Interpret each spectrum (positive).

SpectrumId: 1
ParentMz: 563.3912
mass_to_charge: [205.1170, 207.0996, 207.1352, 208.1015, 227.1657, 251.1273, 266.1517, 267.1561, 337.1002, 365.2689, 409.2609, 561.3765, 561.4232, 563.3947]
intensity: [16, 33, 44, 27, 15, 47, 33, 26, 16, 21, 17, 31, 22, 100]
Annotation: No confident match or formula. Retention time: 465 s.

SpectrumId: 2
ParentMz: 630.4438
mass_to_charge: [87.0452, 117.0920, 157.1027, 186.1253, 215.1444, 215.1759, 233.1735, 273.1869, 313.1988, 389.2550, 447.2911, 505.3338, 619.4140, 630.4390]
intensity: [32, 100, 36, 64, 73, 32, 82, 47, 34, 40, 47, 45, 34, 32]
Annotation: Fragments with one fitting formula: 87.0452 C4H7O2+. Retention time: 475 s.

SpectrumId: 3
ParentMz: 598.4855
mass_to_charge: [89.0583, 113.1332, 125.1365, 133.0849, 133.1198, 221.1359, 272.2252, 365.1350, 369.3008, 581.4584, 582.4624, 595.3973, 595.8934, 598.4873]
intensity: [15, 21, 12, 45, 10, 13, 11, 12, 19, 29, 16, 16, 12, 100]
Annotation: Losses from the precursor: NH3 to 581.4584. Fragments with one fitting formula: 113.1332 C8H17+, 89.0583 C4H9O2+. Retention time: 432 s.

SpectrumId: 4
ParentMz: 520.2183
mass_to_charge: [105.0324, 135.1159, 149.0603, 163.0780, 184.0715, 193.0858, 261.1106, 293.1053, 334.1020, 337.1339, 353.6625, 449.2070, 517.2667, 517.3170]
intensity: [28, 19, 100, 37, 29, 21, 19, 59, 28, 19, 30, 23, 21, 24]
ann: ["C7H5O+", "C10H15+", "C9H9O2+", null, null, "C11H13O3+", "C15H17O4+", null, null, null, null, null, null, null]
Annotation: Best ion formula, uncertain: C26H34NO10+. This ion alone may not settle the call. Confidence 0.67. Retention time: 342 s.

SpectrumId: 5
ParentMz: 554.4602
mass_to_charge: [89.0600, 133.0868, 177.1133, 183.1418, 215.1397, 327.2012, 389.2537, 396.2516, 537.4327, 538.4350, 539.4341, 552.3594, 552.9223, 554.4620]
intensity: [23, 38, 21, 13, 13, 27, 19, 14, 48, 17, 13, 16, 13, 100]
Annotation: Losses from the precursor: NH3 to 537.4327. Fragments with one fitting formula: 89.0600 C4H9O2+. Retention time: 436 s.

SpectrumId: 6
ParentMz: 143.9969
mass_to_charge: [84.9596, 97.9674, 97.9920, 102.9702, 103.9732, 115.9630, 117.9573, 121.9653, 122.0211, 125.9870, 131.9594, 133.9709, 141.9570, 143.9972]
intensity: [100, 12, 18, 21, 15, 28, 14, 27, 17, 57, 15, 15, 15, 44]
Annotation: Losses from the precursor: H2O to 125.9870, CH2O2 to 97.9920. Retention time: 601 s.

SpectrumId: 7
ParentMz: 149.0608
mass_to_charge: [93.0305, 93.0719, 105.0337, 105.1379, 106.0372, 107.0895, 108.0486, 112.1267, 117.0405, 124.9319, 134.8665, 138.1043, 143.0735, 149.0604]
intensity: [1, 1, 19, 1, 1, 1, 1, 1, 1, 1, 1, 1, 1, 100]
ann: [null, null, "C7H5O+", null, null, null, null, null, null, null, null, null, null, "precursor"]
Annotation: Ion C9H9O2+, likely [M+H]+ of C9H8O2; structure open. Confidence 0.83. Retention time: 203 s.
Possible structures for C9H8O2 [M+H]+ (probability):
  9% Vinyl benzoate, C=COC(=O)c1ccccc1
  3% Cinnamic acid, O=C(O)C=Cc1ccccc1
  88% not listed

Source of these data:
Sample origin: Homo sapiens
MS platform: maXis (Bruker Daltonics maXis series)
Preparation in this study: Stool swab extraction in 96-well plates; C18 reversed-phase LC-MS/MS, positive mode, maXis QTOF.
Material: human stool
Title: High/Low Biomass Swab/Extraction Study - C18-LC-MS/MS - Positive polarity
